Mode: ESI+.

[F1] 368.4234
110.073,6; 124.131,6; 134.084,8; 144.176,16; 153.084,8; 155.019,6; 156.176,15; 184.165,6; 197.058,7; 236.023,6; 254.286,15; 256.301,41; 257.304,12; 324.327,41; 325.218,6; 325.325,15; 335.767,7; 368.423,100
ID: Fragment formulas: 256.301 C17H38N+, 156.176 C10H22N+, 144.176 C9H22N+. Ion formula probably C25H54N+. Eluted at 8.2 min.

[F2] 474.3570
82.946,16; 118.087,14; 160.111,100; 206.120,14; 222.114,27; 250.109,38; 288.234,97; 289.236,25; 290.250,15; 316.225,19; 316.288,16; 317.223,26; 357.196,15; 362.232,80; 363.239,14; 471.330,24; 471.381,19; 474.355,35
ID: Peaks explained: 288.234 C19H30NO+, 160.111 C11H14N+. Ion formula probably C29H48NO4+. Confidence 0.61. Eluted at 10.4 min.

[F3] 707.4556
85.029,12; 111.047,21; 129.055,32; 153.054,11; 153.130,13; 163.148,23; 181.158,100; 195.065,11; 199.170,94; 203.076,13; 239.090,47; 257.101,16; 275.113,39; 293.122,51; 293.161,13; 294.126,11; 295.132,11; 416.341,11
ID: Fragments: 293.122 C12H21O8+, 275.113 C12H19O7+, 239.090 C12H15O5+, 199.170 C12H23O2+, 181.158 C12H21O+, 129.055 C6H9O3+. Tentatively CCCCCCCCCC(CC(=O)O)OC(=O)CC(CCCCCCCCC)OC1OC(C)C(O)C(O)C1OC1OC(C)C(O)C(O)C1O or a related isomer (C36H66O13, [M+H]+). Confidence 0.51. Eluted at 8.2 min.
Possible structures for C36H66O13 [M+H]+ (probability): CCCCCCCCCC(CC(=O)O)OC(=O)CC(CCCCCCCCC)OC1OC(C)C(O)C(O)C1OC1OC(C)C(O)C(O)C1O 0.13; something else 0.87

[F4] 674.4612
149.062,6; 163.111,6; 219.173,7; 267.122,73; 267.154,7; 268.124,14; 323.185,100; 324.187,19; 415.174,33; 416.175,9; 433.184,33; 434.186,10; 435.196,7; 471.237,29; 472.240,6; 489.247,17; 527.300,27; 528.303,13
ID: Fragment formulas: 433.184 C23H29O8+, 323.185 C18H27O5+, 267.122 C14H19O5+. [M+NH4]+ of C39H60O8, probably CC(C)(C)c1cc(CCC(=O)OCC(CO)(CO)COC(=O)CCc2cc(C(C)(C)C)c(O)c(C(C)(C)C)c2)cc(C(C)(C)C)c1O. Confidence 0.77. Eluted at 8.5 min.
Possible structures for C39H60O8 [M+NH4]+ (probability): CC(C)(C)c1cc(CCC(=O)OCC(CO)(CO)COC(=O)CCc2cc(C(C)(C)C)c(O)c(C(C)(C)C)c2)cc(C(C)(C)C)c1O 0.77; something else 0.23

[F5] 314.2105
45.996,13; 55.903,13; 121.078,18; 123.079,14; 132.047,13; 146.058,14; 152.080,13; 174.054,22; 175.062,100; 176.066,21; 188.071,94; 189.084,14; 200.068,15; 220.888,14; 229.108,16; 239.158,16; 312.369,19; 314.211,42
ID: Ion formula probably C20H28NO2+. Some main peaks are unassigned, so the spectrum may be mixed. Eluted at 8.0 min.

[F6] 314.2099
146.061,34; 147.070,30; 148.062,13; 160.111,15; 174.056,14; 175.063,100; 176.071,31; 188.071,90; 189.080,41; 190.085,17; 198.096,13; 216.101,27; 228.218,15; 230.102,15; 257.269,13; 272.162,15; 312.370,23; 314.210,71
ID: Neutral losses: C3H6 to 272.162. Fragments: 272.162 C17H22NO2+, 216.101 C13H14NO2+, 188.071 C11H10NO2+, 176.071 C10H10NO2+, 160.111 C11H14N+, 146.061 C9H8NO+. Ion C20H28NO2+, likely [M+H]+ of C20H27NO2; structure open. Class: Quinolines and derivatives. Confidence 0.83. Eluted at 9.3 min.
Possible structures for C20H27NO2 [M+H]+ (probability): 1-hydroxy-2-[(Z)-undec-4-enyl]quinolin-4-one, CCCCCCC=CCCCc1cc(=O)c2ccccc2n1O 0.18; something else 0.82

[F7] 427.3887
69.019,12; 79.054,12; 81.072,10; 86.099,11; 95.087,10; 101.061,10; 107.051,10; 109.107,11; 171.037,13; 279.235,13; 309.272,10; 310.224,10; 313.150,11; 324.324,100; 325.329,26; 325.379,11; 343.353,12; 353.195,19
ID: Main product ions: 324.324 C21H42NO+, 79.054 C6H7+. Ion formula probably C25H51N2O3+. Some main peaks are unassigned, so the spectrum may be mixed. Eluted at 7.4 min.

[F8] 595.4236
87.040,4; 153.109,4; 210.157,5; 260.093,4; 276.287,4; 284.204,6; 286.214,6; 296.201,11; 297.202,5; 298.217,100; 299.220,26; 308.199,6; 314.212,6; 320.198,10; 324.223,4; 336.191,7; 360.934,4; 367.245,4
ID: Ion formula probably C40H55N2O2+. This scan alone may not settle the call. Confidence 0.79. Eluted at 6.5 min.

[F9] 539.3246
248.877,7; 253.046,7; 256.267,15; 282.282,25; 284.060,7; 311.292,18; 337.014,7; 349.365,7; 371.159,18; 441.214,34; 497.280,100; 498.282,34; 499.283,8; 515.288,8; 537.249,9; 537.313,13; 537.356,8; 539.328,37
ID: Neutral losses: C3H6 to 497.280. Ion C31H49NaO4P+, likely [M+Na]+ of C31H49O4P; structure open. Class: Organic phosphoric acids and derivatives. This ion alone may not settle the call. Confidence 0.88. Eluted at 10.4 min.

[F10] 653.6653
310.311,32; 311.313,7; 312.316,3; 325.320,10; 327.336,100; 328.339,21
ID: Main product ions: 327.336 C20H43N2O+, 310.311 C20H40NO+. Ion formula probably C40H85N4O2+. Class: Fatty Acyls. Confidence 0.83. Eluted at 6.6 min.

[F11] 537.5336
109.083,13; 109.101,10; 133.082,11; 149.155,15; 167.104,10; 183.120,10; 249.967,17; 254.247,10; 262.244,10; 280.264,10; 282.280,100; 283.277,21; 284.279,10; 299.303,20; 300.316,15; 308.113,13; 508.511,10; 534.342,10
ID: Peaks explained: 299.303 C18H39N2O+, 283.277 C17H35N2O+, 282.280 C18H36NO+. Ion C34H69N2O2+, likely [M+H]+ of C34H68N2O2; structure open. Confidence 0.73. Eluted at 11.9 min.
Possible structures for C34H68N2O2 [M+H]+ (probability): N-[2-(hexadecanoylamino)ethyl]hexadecanamide, CCCCCCCCCCCCCCCC(=O)NCCNC(=O)CCCCCCCCCCCCCCC 0.38; 2-hexyl-N-[2-(2-hexyldecanoylamino)ethyl]decanamide, CCCCCCCCC(CCCCCC)C(=O)NCCNC(=O)C(CCCCCC)CCCCCCCC 0.04; something else 0.58

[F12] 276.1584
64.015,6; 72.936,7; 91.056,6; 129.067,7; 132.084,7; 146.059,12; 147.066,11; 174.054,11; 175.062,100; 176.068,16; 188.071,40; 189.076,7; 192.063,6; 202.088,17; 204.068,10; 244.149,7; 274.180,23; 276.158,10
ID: Assigned ions: 202.088 C12H12NO2+, 188.071 C11H10NO2+, 174.054 C10H8NO2+, 146.059 C9H8NO+. Ion C16H22NO3+, likely [M+H]+ of C16H21NO3; structure open. Confidence 0.83. Eluted at 9.5 min.
Possible structures for C16H21NO3 [M+H]+ (probability): CCCC(O)CCCc1nc2ccccc2c(O)c1O (in silico) 0.08; 3-hydroxy-2-(7-hydroxyheptyl)-1H-quinolin-4-one, OCCCCCCCc1nc2ccccc2c(O)c1O (in silico) 0.07; something else 0.85

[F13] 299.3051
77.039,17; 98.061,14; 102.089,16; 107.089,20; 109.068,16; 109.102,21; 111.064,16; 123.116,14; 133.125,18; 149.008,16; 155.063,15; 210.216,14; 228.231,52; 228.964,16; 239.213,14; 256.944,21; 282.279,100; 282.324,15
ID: Neutral losses: NH3 to 282.279. Peaks explained: 282.279 C18H36NO+, 228.231 C14H30NO+, 109.102 C8H13+, 77.039 C6H5+. Ion formula probably C18H39N2O+. Some main peaks are unassigned, so the spectrum may be mixed. Eluted at 5.9 min.

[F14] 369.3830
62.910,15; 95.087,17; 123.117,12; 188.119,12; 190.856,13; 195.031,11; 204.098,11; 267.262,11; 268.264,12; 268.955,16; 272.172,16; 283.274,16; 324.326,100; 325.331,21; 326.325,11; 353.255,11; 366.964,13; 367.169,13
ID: Neutral losses: C2H7N to 324.326. Assigned ions: 324.326 C21H42NO+, 283.274 C17H35N2O+, 123.117 C9H15+. Ion formula probably C23H49N2O+. Eluted at 13.3 min.

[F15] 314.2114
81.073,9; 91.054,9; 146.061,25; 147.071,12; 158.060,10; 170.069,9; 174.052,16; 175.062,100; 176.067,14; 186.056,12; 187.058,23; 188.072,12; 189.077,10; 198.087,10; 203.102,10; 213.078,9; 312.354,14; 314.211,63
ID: Ion C20H28NO2+, likely [M+H]+ of C20H27NO2; structure open. Class: Quinolines and derivatives. Confidence 0.83. Eluted at 10.3 min.
Possible structures for C20H27NO2 [M+H]+ (probability): 1-hydroxy-2-[(Z)-undec-4-enyl]quinolin-4-one, CCCCCCC=CCCCc1cc(=O)c2ccccc2n1O 0.15; 2-((Z)-undec-4'-enyl)-4-hydroxyquinoline N-oxide, CCCCCCC=CCCCc1cc(O)c2ccccc2[n+]1[O-] 0.04; something else 0.81

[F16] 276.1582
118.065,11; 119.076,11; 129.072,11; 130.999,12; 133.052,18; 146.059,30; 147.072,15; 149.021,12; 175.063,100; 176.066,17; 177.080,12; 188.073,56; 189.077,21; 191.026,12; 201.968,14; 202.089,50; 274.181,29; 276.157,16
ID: Main product ions: 146.059 C9H8NO+, 118.065 C8H8N+. Ion C16H22NO3+, likely [M+H]+ of C16H21NO3; structure open. Some main peaks are unassigned, so the spectrum may be mixed. Eluted at 7.6 min.

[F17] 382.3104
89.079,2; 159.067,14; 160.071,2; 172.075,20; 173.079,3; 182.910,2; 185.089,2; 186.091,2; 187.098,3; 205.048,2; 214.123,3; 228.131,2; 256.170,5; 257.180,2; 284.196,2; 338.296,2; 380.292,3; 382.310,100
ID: Assigned ions: 256.170 C17H22NO+, 172.075 C11H10NO+. Ion formula probably C26H40NO+. Confidence 0.61. Eluted at 8.7 min.
Possible structures for C26H39NO [M+H]+ (probability): 2-[(E)-dodec-1-enyl]-1-pentylquinolin-4-one, CCCCCCCCCCC=Cc1cc(=O)c2ccccc2n1CCCCC 0.08; 1-propyl-2-[(E)-tetradec-1-enyl]quinolin-4-one, CCCCCCCCCCCCC=Cc1cc(=O)c2ccccc2n1CCC 0.06; something else 0.86

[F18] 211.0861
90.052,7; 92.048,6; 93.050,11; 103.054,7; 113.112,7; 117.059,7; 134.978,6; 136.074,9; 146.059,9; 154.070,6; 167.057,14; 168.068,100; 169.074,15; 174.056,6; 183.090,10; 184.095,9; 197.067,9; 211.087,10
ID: Main product ions: 146.059 C9H8NO+, 103.054 C8H7+, 92.048 C6H6N+. Ion C13H11N2O+, likely [M+H]+ of C13H10N2O; structure open. Confidence 0.87. Eluted at 0.8 min.
Possible structures (probability): Pyocyanin, C[n+]1c2ccccc2nc2c([O-])cccc21 as [M+H]+ 0.25; C[n+]1c2ccccc2nc2cc(O)ccc21 as [M]+ 0.10; 2-Methoxyphenazine, COc1ccc2nc3ccccc3nc2c1 as [M+H]+ 0.04; something else 0.61

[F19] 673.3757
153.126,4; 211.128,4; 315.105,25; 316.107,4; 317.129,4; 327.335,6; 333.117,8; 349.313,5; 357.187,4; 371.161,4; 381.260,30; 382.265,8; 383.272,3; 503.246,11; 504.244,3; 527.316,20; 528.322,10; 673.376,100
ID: Neutral losses: C6H10O4 to 527.316. Peaks explained: 527.316 C26H48NaO9+, 349.313 C23H41O2+. Tentatively Rha-Rha-C10-C10, CCCCCCCC(CC(=O)O)OC(=O)CC(CCCCCCC)OC1OC(C)C(O)C(O)C1OC1OC(C)C(O)C(O)C1O or a related isomer (C32H58O13, [M+Na]+). Class: Fatty Acyls. Confidence 0.62. Eluted at 6.8 min.
Possible structures for C32H58O13 [M+Na]+ (probability): Rha-Rha-C10-C10, CCCCCCCC(CC(=O)O)OC(=O)CC(CCCCCCC)OC1OC(C)C(O)C(O)C1OC1OC(C)C(O)C(O)C1O 0.62; CCCCCCCC(CC(=O)O)OC(=O)CC(CCCCCCC)OC1OC(C)C(O)C(OC2OC(C)C(O)C(O)C2O)C1O 0.06; CCCCCCCC(CC(=O)O)OC(=O)CC(CCCCCCC)OC1(OC2OC(C)C(O)C(O)C2O)COC(C)C(O)C1O 0.05; CCCCCC(C)C(CC(=O)O)OC(=O)CC(OC1OC(C)C(O)C(O)C1OC1OC(C)C(O)C(O)C1O)C(C)CCCCC 0.04; something else 0.23

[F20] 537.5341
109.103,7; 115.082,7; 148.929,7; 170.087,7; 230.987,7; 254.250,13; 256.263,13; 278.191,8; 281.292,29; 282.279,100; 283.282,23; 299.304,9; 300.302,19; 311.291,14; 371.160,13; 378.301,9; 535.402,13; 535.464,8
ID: Assigned ions: 299.304 C18H39N2O+, 282.279 C18H36NO+, 256.263 C16H34NO+, 254.250 C16H32NO+. Ion formula probably C34H69N2O2+. Confidence 0.58. Eluted at 10.6 min.
Possible structures for C34H68N2O2 [M+H]+ (probability): N-[2-(hexadecanoylamino)ethyl]hexadecanamide, CCCCCCCCCCCCCCCC(=O)NCCNC(=O)CCCCCCCCCCCCCCC 0.20; 2-hexyl-N-[2-(2-hexyldecanoylamino)ethyl]decanamide, CCCCCCCCC(CCCCCC)C(=O)NCCNC(=O)C(CCCCCC)CCCCCCCC 0.03; something else 0.77

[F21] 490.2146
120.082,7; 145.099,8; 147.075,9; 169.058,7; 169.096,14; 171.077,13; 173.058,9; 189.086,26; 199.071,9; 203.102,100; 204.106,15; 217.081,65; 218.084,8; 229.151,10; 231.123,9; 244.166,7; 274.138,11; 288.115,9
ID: Fragment formulas: 288.115 C6H18N5O8+, 217.081 C8H13N2O5+, 203.102 C8H15N2O4+, 199.071 C8H11N2O4+, 171.077 C7H11N2O3+, 169.096 C8H13N2O2+. Ion formula probably C19H32N5O10+. Confidence 0.69. Eluted at 0.6 min.

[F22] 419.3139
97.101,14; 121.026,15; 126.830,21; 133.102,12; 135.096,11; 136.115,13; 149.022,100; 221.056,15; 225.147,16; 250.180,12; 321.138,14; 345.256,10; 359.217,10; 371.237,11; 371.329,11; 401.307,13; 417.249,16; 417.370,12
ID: Assigned ions: 401.307 C26H41O3+, 225.147 C13H21O3+, 97.101 C7H13+. Ion formula probably C26H43O4+. Some main peaks are unassigned, so the spectrum may be mixed. Eluted at 10.4 min.

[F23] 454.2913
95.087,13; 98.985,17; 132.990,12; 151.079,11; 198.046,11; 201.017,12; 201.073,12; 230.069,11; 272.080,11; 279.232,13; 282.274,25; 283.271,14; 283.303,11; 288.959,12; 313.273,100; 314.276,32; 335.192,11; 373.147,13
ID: Neutral losses: C2H8NO4P to 313.273. Fragments: 313.273 C19H37O3+, 279.232 C18H31O2+, 98.985 H4O4P+. A weak lead: LPE 16:0, C21H44NO7P, [M+H]+. Eluted at 6.7 min.

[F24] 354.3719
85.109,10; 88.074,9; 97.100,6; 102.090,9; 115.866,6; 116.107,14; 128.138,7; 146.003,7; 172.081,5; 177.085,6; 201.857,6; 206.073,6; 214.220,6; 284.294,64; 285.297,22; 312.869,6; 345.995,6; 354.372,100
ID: Ion C23H48NO+, likely [M+H]+ of C23H47NO; structure open. Confidence 0.75. Eluted at 10.3 min.
Possible structures for C23H47NO [M+H]+ (probability): amylamine-C18:0, CCCCCCCCCCCCCCCCCC(=O)NCCCCC 0.06; N-(3-methylbutyl)octadecanamide, CCCCCCCCCCCCCCCCCC(=O)NCCC(C)C 0.06; something else 0.88

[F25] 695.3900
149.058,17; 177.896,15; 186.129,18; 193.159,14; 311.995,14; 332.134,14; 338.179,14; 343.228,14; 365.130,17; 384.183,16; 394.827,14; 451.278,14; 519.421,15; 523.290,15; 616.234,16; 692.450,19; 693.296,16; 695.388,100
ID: Ion formula probably C39H60KO8+. This ion alone may not settle the call. Confidence 0.74. Eluted at 8.5 min.

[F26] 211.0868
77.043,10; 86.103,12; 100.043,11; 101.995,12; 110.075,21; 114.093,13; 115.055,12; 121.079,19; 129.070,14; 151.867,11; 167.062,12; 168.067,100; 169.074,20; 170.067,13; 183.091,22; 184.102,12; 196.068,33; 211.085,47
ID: Neutral losses: CO to 183.091. Fragment formulas: 183.091 C12H11N2+, 167.062 C11H7N2+, 129.070 C10H9+, 115.055 C9H7+. The ion is C13H11N2O+. Eluted at 1.5 min.

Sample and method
Organism or sample type: Pseudomonas aeruginosa
Mass spectrometer: maXis
Medium: Todd Hewitt agar
Dataset: ref Bacteria Proteobacteria Gammaproteobacteria Pseudomonadales Pseudomonadaceae Pseudomonas aeruginosa VVP03
